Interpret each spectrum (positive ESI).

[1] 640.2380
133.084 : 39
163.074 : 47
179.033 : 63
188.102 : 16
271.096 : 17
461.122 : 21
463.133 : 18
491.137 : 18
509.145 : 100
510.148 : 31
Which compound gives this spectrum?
Formula candidates: C33H38NO12+ (score 0.14, explains 93%). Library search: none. RT = 3.6 min

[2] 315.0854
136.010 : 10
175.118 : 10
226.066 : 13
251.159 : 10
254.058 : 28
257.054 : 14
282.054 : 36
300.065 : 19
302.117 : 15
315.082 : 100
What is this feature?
Composition C17H15O6+; not identified further. RT = 4.4 min

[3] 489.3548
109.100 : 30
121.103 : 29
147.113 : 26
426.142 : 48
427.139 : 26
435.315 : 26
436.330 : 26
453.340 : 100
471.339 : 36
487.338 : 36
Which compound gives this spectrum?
Tentative composition C30H49O5+. RT = 5.2 min

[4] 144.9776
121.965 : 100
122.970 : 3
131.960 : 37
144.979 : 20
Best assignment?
Likely inorganic or metal-containing ion. RT = 7.2 min

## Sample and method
Species: Homo sapiens
Instrument: maXis
Study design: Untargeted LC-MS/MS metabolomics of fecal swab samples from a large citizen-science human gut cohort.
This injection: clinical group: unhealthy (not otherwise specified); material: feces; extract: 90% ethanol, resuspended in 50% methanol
Title: AmericanGut3K dataset
Keywords: Fecal
Repository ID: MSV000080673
